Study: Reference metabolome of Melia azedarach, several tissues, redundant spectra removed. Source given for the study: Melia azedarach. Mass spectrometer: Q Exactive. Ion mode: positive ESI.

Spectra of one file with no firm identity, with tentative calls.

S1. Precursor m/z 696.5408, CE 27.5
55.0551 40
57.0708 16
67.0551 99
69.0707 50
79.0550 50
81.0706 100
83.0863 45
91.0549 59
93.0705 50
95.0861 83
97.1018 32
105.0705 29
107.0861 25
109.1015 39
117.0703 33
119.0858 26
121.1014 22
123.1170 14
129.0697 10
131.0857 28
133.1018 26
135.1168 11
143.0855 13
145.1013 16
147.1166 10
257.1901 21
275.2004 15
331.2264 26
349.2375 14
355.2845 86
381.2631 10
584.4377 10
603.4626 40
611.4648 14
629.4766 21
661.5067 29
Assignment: Ion C40H74NO8+, likely [M+NH4]+ of C40H70O8; structure open. Confidence 0.74.
Assigned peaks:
- 55.0551 = C4H7+
- 57.0708 = C4H9+
- 67.0551 = C5H7+
- 69.0707 = C5H9+
- 79.0550 = C6H7+
- 81.0706 = C6H9+
- 83.0863 = C6H11+
- 91.0549 = C7H7+
- 93.0705 = C7H9+
- 95.0861 = C7H11+
- 97.1018 = C7H13+
- 105.0705 = C8H9+
- 107.0861 = C8H11+
- 109.1015 = C8H13+
- 117.0703 = C9H9+
- 119.0858 = C9H11+
- 121.1014 = C9H13+
- 123.1170 = C9H15+
- 129.0697 = C10H9+
- 131.0857 = C10H11+
- 133.1018 = C10H13+
- 135.1168 = C10H15+
- 143.0855 = C11H11+
- 145.1013 = C11H13+
- 147.1166 = C11H15+
- 257.1901 = C18H25O+
- 275.2004 = C18H27O2+
- 349.2375 = C21H33O4+
- 355.2845 = C21H39O4+
- 603.4626 = C37H63O6+
- 661.5067 = C40H69O7+

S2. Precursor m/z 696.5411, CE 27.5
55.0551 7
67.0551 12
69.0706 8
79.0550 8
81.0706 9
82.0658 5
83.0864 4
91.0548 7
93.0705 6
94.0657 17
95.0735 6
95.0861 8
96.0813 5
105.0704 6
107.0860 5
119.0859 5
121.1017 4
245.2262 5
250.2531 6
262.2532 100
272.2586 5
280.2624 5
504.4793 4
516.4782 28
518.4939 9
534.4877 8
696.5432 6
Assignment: A weak lead: HexCer 34:3;O2, C40H73NO8, [M+H]+. Confidence 0.56.
Assigned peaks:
- 55.0551 = C4H7+
- 67.0551 = C5H7+
- 69.0706 = C5H9+
- 79.0550 = C6H7+
- 81.0706 = C6H9+
- 82.0658 = C5H8N+
- 83.0864 = C6H11+
- 91.0548 = C7H7+
- 93.0705 = C7H9+
- 94.0657 = C6H8N+
- 95.0861 = C7H11+
- 96.0813 = C6H10N+
- 105.0704 = C8H9+
- 107.0860 = C8H11+
- 119.0859 = C9H11+
- 121.1017 = C9H13+
- 245.2262 = C18H29+
- 250.2531 = C17H32N+
- 262.2532 = C18H32N+
- 272.2586 = C16H34NO2+
- 504.4793 = C33H62NO2+
- 516.4782 = C34H62NO2+
- 518.4939 = C34H64NO2+
- 696.5432 = C40H74NO8+ (precursor)

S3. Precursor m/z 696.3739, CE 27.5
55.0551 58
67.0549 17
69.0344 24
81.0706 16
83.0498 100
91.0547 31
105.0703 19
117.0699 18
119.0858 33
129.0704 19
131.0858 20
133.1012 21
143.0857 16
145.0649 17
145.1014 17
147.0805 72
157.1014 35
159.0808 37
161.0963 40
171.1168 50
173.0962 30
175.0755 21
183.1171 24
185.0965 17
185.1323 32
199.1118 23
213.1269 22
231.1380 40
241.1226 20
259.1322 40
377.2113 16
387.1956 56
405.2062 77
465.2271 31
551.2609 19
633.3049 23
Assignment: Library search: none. Formula: undetermined. Small ions: 171.1168 C13H15+, 157.1014 C12H13+, 147.0805 C10H11O+, 145.1014 C11H13+, 143.0857 C11H11+, 133.1012 C10H13+, 131.0858 C10H11+, 129.0704 C10H9+, 119.0858 C9H11+, 117.0699 C9H9+, 105.0703 C8H9+, 91.0547 C7H7+, 83.0498 C5H7O+, 81.0706 C6H9+, 67.0549 C5H7+.

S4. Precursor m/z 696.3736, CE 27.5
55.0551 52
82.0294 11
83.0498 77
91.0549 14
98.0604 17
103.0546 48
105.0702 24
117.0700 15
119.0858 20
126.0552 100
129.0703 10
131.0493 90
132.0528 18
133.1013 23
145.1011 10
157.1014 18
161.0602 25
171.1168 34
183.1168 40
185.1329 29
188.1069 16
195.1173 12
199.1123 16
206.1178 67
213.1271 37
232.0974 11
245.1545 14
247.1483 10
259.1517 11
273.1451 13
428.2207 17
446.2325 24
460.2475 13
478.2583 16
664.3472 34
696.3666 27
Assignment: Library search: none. Formula: undetermined. Small ions: 171.1168 C13H15+, 157.1014 C12H13+, 145.1011 C11H13+, 133.1013 C10H13+, 129.0703 C10H9+, 126.0552 C6H8NO2+, 119.0858 C9H11+, 117.0700 C9H9+, 105.0702 C8H9+, 103.0546 C8H7+, 98.0604 C5H8NO+, 91.0549 C7H7+, 83.0498 C5H7O+, 82.0294 C4H4NO+.

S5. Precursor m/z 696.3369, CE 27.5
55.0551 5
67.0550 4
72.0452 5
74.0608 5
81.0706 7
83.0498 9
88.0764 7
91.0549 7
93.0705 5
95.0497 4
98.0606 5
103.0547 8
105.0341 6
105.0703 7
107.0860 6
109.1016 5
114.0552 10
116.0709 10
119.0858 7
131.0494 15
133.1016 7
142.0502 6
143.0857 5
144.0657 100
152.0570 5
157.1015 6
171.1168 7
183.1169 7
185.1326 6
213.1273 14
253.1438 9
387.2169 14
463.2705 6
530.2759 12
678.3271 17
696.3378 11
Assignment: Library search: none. Formula candidates: C31H55NO14P+ (score 0.70, explains 100%); C38H50NO11+ (score 0.26, explains 100%). The first would be C31H54NO14P as [M+H]+. Under C31H55NO14P+: fragment formulas: 678.3271 C31H53NO13P+, 530.2759 C29H40NO8+, 463.2705 C26H39O7+, 253.1438 C14H21O4+, 213.1273 C15H17O+, 185.1326 C14H17+, 183.1169 C14H15+, 171.1168 C13H15+, 157.1015 C12H13+, 144.0657 C6H10NO3+, 143.0857 C11H11+, 142.0502 C6H8NO3+, 133.1016 C10H13+, 131.0494 C9H7O+, 119.0858 C9H11+, 116.0709 C5H10NO2+, 114.0552 C5H8NO2+, 109.1016 C8H13+, 107.0860 C8H11+, 105.0703 C8H9+, 105.0341 C7H5O+, 103.0547 C8H7+, 98.0606 C5H8NO+, 95.0497 C6H7O+, 93.0705 C7H9+, 91.0549 C7H7+, 88.0764 C4H10NO+, 83.0498 C5H7O+, 81.0706 C6H9+, 74.0608 C3H8NO+, 72.0452 C3H6NO+, 67.0550 C5H7+, 55.0551 C4H7+. Neutral losses: H2O to 678.3271.

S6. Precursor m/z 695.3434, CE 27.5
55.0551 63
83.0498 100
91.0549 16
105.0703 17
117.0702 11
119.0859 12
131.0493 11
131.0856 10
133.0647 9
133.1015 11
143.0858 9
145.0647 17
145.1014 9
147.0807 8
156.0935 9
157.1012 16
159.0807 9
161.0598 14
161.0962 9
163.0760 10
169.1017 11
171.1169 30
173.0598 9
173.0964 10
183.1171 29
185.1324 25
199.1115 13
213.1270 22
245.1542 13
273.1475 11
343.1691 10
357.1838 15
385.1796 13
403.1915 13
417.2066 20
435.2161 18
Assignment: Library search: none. Formula: undetermined. Small ions: 171.1169 C13H15+, 169.1017 C13H13+, 161.0962 C11H13O+, 157.1012 C12H13+, 145.1014 C11H13+, 145.0647 C10H9O+, 143.0858 C11H11+, 133.1015 C10H13+, 133.0647 C9H9O+, 131.0856 C10H11+, 119.0859 C9H11+, 117.0702 C9H9+, 105.0703 C8H9+, 91.0549 C7H7+, 83.0498 C5H7O+.

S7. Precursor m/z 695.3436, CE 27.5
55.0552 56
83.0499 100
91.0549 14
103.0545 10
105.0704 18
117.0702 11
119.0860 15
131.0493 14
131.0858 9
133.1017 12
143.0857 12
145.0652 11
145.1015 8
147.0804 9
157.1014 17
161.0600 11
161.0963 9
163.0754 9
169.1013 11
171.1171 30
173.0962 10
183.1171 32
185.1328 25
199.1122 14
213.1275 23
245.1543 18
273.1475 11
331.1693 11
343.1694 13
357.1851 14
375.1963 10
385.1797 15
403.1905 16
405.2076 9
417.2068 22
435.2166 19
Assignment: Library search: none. Formula: undetermined. Small ions: 171.1171 C13H15+, 169.1013 C13H13+, 157.1014 C12H13+, 147.0804 C10H11O+, 145.1015 C11H13+, 143.0857 C11H11+, 133.1017 C10H13+, 131.0858 C10H11+, 119.0860 C9H11+, 117.0702 C9H9+, 105.0704 C8H9+, 103.0545 C8H7+, 91.0549 C7H7+, 83.0499 C5H7O+.

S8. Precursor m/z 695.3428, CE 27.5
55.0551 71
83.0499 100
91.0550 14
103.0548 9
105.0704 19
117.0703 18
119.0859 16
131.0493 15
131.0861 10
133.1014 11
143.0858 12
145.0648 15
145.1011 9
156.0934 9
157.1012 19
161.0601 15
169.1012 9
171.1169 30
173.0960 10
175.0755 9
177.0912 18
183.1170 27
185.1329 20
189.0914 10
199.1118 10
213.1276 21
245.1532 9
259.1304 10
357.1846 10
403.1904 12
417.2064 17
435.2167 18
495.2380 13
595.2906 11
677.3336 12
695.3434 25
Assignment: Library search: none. Formula: undetermined. Neutral losses: H2O to 677.3336. Small ions: 171.1169 C13H15+, 169.1012 C13H13+, 157.1012 C12H13+, 145.1011 C11H13+, 145.0648 C10H9O+, 143.0858 C11H11+, 133.1014 C10H13+, 131.0861 C10H11+, 119.0859 C9H11+, 117.0703 C9H9+, 105.0704 C8H9+, 103.0548 C8H7+, 91.0550 C7H7+, 83.0499 C5H7O+.

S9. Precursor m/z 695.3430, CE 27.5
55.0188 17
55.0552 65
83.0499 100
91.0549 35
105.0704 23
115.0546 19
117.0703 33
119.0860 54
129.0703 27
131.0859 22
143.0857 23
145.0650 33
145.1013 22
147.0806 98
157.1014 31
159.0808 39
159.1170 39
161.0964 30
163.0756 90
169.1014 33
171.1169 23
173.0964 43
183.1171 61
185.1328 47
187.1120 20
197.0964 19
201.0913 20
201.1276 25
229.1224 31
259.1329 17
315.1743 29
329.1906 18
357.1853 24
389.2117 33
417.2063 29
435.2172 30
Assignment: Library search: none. Formula candidates: C39H51O11+ (score 0.65, explains 94%). The first would be C39H50O11 as [M+H]+. Under C39H51O11+: main product ions: 435.2172 C27H31O5+, 417.2063 C27H29O4+, 389.2117 C26H29O3+, 357.1853 C25H25O2+, 329.1906 C24H25O+, 315.1743 C23H23O+, 259.1329 C16H19O3+, 229.1224 C15H17O2+, 201.1276 C14H17O+, 201.0913 C13H13O2+, 197.0964 C14H13O+, 187.1120 C13H15O+, 185.1328 C14H17+, 183.1171 C14H15+, 173.0964 C12H13O+, 171.1169 C13H15+, 169.1014 C13H13+, 163.0756 C10H11O2+, 161.0964 C11H13O+, 159.1170 C12H15+, 159.0808 C11H11O+, 157.1014 C12H13+, 147.0806 C10H11O+, 145.1013 C11H13+, 145.0650 C10H9O+, 143.0857 C11H11+, 131.0859 C10H11+, 129.0703 C10H9+, 119.0860 C9H11+, 117.0703 C9H9+, 115.0546 C9H7+, 105.0704 C8H9+, 91.0549 C7H7+, 83.0499 C5H7O+, 55.0552 C4H7+, 55.0188 C3H3O+.

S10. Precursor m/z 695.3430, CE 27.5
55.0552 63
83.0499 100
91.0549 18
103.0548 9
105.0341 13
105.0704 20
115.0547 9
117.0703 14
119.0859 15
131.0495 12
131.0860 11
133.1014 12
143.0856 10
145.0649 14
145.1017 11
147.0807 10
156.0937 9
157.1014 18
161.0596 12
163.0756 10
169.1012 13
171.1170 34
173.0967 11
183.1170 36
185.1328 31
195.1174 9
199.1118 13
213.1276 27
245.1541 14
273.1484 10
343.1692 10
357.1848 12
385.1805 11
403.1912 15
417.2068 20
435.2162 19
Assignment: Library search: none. Formula: undetermined. Small ions: 171.1170 C13H15+, 169.1012 C13H13+, 157.1014 C12H13+, 145.1017 C11H13+, 143.0856 C11H11+, 133.1014 C10H13+, 131.0860 C10H11+, 119.0859 C9H11+, 117.0703 C9H9+, 115.0547 C9H7+, 105.0704 C8H9+, 103.0548 C8H7+, 91.0549 C7H7+, 83.0499 C5H7O+.

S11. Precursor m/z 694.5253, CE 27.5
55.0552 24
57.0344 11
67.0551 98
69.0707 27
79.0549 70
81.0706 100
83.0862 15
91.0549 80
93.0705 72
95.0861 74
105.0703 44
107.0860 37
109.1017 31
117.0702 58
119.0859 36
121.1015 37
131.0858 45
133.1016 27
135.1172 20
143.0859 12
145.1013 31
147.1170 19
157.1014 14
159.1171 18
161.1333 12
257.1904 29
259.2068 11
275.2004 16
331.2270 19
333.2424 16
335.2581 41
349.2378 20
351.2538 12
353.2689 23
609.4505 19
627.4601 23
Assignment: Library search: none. Formula: undetermined. Small ions: 161.1333 C12H17+, 159.1171 C12H15+, 157.1014 C12H13+, 147.1170 C11H15+, 145.1013 C11H13+, 143.0859 C11H11+, 135.1172 C10H15+, 133.1016 C10H13+, 131.0858 C10H11+, 121.1015 C9H13+, 119.0859 C9H11+, 117.0702 C9H9+, 109.1017 C8H13+, 107.0860 C8H11+, 105.0703 C8H9+, 95.0861 C7H11+, 93.0705 C7H9+, 91.0549 C7H7+, 83.0862 C6H11+, 81.0706 C6H9+, 79.0549 C6H7+.

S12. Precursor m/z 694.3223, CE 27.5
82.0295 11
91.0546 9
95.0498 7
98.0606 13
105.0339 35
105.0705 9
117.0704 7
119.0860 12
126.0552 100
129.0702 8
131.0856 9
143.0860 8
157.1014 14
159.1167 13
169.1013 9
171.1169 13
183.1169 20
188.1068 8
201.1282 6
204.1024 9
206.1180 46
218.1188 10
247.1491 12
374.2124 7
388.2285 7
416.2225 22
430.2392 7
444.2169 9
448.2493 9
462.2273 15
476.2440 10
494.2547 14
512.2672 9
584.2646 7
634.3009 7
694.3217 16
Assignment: Best ion formula, uncertain: C38H48NO11+. Confidence 0.65.
Assigned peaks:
- 82.0295 = C4H4NO+
- 91.0546 = C7H7+
- 95.0498 = C6H7O+
- 98.0606 = C5H8NO+
- 105.0339 = C7H5O+
- 105.0705 = C8H9+
- 117.0704 = C9H9+
- 119.0860 = C9H11+
- 126.0552 = C6H8NO2+
- 129.0702 = C10H9+
- 131.0856 = C10H11+
- 143.0860 = C11H11+
- 157.1014 = C12H13+
- 159.1167 = C12H15+
- 169.1013 = C13H13+
- 171.1169 = C13H15+
- 183.1169 = C14H15+
- 188.1068 = C12H14NO+
- 201.1282 = C14H17O+
- 204.1024 = C12H14NO2+
- 206.1180 = C12H16NO2+
- 218.1188 = C13H16NO2+
- 247.1491 = C19H19+
- 374.2124 = C25H28NO2+
- 388.2285 = C26H30NO2+
- 416.2225 = C27H30NO3+
- 430.2392 = C28H32NO3+
- 444.2169 = C28H30NO4+
- 448.2493 = C28H34NO4+
- 462.2273 = C28H32NO5+
- 476.2440 = C29H34NO5+
- 494.2547 = C29H36NO6+
- 512.2672 = C29H38NO7+
- 584.2646 = C35H38NO7+
- 634.3009 = C36H44NO9+
- 694.3217 = C38H48NO11+ (precursor)

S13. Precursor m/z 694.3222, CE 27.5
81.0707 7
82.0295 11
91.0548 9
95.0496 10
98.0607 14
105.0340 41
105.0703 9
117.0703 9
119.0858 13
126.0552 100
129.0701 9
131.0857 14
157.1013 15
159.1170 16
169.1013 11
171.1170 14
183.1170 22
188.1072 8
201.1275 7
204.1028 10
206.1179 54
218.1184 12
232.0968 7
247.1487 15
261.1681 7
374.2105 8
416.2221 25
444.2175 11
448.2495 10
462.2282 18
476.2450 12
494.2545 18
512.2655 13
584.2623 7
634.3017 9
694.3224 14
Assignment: Best ion formula, uncertain: C38H48NO11+. Confidence 0.65.
Assigned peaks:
- 81.0707 = C6H9+
- 82.0295 = C4H4NO+
- 91.0548 = C7H7+
- 95.0496 = C6H7O+
- 98.0607 = C5H8NO+
- 105.0340 = C7H5O+
- 105.0703 = C8H9+
- 117.0703 = C9H9+
- 119.0858 = C9H11+
- 126.0552 = C6H8NO2+
- 129.0701 = C10H9+
- 131.0857 = C10H11+
- 157.1013 = C12H13+
- 159.1170 = C12H15+
- 169.1013 = C13H13+
- 171.1170 = C13H15+
- 183.1170 = C14H15+
- 188.1072 = C12H14NO+
- 201.1275 = C14H17O+
- 204.1028 = C12H14NO2+
- 206.1179 = C12H16NO2+
- 218.1184 = C13H16NO2+
- 232.0968 = C13H14NO3+
- 247.1487 = C19H19+
- 416.2221 = C27H30NO3+
- 444.2175 = C28H30NO4+
- 448.2495 = C28H34NO4+
- 462.2282 = C28H32NO5+
- 476.2450 = C29H34NO5+
- 494.2545 = C29H36NO6+
- 512.2655 = C29H38NO7+
- 634.3017 = C36H44NO9+
- 694.3224 = C38H48NO11+ (precursor)

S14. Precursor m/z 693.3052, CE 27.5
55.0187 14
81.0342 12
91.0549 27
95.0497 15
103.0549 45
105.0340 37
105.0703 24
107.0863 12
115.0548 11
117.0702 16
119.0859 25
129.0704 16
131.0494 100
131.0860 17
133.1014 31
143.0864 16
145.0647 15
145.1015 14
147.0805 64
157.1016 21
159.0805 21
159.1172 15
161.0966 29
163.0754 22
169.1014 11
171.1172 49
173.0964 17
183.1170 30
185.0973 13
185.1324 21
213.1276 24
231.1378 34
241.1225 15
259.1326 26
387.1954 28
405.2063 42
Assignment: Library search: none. Formula candidates: C42H45O9+ (score 0.46, explains 96%). Small ions: 171.1172 C13H15+, 169.1014 C13H13+, 159.1172 C12H15+, 159.0805 C11H11O+, 157.1016 C12H13+, 145.1015 C11H13+, 145.0647 C10H9O+, 143.0864 C11H11+, 133.1014 C10H13+, 131.0860 C10H11+, 129.0704 C10H9+, 119.0859 C9H11+, 117.0702 C9H9+, 115.0548 C9H7+, 107.0863 C8H11+, 105.0703 C8H9+, 103.0549 C8H7+, 95.0497 C6H7O+, 91.0549 C7H7+, 81.0342 C5H5O+.

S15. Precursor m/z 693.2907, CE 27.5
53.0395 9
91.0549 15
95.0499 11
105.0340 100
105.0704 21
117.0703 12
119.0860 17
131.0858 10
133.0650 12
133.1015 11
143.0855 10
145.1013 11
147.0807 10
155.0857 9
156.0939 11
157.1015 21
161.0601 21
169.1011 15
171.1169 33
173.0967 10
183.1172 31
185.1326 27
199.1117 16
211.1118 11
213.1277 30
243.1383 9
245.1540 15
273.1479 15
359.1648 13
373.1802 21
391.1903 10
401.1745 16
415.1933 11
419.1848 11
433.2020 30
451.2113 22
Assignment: Ion C38H45O12+, likely [M+H]+ of C38H44O12; structure open. Likely class: Prenol lipids. Confidence 0.83.
Assigned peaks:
- 53.0395 = C4H5+
- 91.0549 = C7H7+
- 95.0499 = C6H7O+
- 105.0340 = C7H5O+
- 105.0704 = C8H9+
- 117.0703 = C9H9+
- 119.0860 = C9H11+
- 131.0858 = C10H11+
- 133.0650 = C9H9O+
- 133.1015 = C10H13+
- 143.0855 = C11H11+
- 145.1013 = C11H13+
- 147.0807 = C10H11O+
- 155.0857 = C12H11+
- 156.0939 = C12H12+•
- 157.1015 = C12H13+
- 161.0601 = C10H9O2+
- 169.1011 = C13H13+
- 171.1169 = C13H15+
- 173.0967 = C12H13O+
- 183.1172 = C14H15+
- 185.1326 = C14H17+
- 199.1117 = C14H15O+
- 211.1118 = C15H15O+
- 213.1277 = C15H17O+
- 243.1383 = C16H19O2+
- 245.1540 = C16H21O2+
- 359.1648 = C24H23O3+
- 373.1802 = C25H25O3+
- 391.1903 = C25H27O4+
- 401.1745 = C26H25O4+
- 433.2020 = C27H29O5+
- 451.2113 = C27H31O6+

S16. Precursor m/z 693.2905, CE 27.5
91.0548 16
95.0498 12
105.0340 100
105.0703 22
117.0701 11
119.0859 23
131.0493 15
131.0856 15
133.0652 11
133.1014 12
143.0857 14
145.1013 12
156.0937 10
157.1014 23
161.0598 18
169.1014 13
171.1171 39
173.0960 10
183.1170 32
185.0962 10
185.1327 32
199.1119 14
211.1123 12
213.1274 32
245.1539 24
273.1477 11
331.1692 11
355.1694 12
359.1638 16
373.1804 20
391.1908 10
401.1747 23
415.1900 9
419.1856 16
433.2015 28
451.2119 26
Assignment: Ion C38H45O12+, likely [M+H]+ of C38H44O12; structure open. Likely class: Prenol lipids. Confidence 0.82.
Assigned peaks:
- 91.0548 = C7H7+
- 95.0498 = C6H7O+
- 105.0340 = C7H5O+
- 105.0703 = C8H9+
- 117.0701 = C9H9+
- 119.0859 = C9H11+
- 131.0493 = C9H7O+
- 131.0856 = C10H11+
- 133.0652 = C9H9O+
- 133.1014 = C10H13+
- 143.0857 = C11H11+
- 145.1013 = C11H13+
- 156.0937 = C12H12+•
- 157.1014 = C12H13+
- 161.0598 = C10H9O2+
- 169.1014 = C13H13+
- 171.1171 = C13H15+
- 173.0960 = C12H13O+
- 183.1170 = C14H15+
- 185.0962 = C13H13O+
- 185.1327 = C14H17+
- 199.1119 = C14H15O+
- 211.1123 = C15H15O+
- 213.1274 = C15H17O+
- 245.1539 = C16H21O2+
- 331.1692 = C23H23O2+
- 355.1694 = C25H23O2+
- 373.1804 = C25H25O3+
- 391.1908 = C25H27O4+
- 401.1747 = C26H25O4+
- 419.1856 = C26H27O5+
- 433.2015 = C27H29O5+
- 451.2119 = C27H31O6+
